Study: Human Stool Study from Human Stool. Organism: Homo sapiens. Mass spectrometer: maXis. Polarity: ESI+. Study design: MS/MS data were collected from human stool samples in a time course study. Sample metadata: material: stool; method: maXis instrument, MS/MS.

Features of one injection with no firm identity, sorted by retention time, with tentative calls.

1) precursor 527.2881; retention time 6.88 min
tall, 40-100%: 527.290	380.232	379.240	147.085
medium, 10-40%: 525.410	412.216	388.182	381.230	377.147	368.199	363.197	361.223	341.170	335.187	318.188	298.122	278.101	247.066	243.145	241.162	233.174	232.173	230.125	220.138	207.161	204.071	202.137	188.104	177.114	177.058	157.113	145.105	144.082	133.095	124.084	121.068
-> Losses from the precursor: C6H10O4 to 381.230. Small ions: 144.082 C10H10N+. No confident formula. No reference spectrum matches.

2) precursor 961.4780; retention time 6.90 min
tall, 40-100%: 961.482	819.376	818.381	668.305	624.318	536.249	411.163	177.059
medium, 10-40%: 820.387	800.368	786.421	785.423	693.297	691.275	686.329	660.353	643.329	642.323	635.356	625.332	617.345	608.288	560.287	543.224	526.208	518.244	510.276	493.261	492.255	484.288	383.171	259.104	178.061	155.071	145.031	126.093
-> Small ions: 155.071 C8H11O3+, 126.093 C7H12NO+. No confident formula. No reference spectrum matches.

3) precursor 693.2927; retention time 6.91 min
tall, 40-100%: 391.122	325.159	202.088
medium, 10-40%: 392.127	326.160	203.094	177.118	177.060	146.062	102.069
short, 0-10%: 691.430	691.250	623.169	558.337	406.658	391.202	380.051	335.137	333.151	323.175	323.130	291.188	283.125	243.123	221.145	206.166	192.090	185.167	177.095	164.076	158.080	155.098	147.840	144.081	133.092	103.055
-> Small ions: 144.081 C10H10N+, 103.055 C8H7+. No confident formula. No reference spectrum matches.

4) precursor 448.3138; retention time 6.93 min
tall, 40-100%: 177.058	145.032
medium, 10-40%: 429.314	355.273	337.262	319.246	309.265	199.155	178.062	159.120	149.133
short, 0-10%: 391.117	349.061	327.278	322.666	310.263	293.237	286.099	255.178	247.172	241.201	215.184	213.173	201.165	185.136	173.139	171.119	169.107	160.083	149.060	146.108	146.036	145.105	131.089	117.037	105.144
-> Small ions: 173.139 C7H17N4O+, 149.133 C11H17+. No confident formula. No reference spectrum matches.

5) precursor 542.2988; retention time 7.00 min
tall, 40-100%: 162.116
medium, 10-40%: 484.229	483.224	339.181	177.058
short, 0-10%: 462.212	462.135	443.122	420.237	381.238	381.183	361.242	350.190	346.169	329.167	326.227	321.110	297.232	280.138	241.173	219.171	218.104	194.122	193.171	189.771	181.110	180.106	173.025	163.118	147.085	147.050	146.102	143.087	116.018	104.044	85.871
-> Losses from the precursor: C3H9N to 483.224. Small ions: 143.087 C11H11+. No confident formula. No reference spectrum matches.

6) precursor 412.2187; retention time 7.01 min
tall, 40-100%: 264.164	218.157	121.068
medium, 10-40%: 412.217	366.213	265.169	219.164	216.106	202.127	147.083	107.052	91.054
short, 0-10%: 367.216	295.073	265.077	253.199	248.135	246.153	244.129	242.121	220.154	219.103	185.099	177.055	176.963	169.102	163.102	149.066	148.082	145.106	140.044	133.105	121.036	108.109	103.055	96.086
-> Losses from the precursor: CH2O2 to 366.213. Small ions: 169.102 C13H13+, 103.055 C8H7+, 91.054 C7H7+. No confident formula. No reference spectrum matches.

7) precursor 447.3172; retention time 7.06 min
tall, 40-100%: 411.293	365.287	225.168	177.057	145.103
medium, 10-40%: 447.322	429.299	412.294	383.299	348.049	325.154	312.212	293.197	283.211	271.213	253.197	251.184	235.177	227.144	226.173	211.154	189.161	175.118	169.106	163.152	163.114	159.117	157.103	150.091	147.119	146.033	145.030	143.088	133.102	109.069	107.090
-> Small ions: 159.117 C12H15+, 145.103 C11H13+, 133.102 C10H13+. No confident formula. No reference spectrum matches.

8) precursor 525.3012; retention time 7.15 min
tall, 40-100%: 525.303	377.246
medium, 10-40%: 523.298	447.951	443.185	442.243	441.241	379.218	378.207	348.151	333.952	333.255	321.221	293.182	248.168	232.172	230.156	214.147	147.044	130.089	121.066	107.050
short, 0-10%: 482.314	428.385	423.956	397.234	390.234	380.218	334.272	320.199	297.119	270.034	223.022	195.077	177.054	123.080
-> Small ions: 107.050 C7H7O+. No confident formula. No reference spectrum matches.
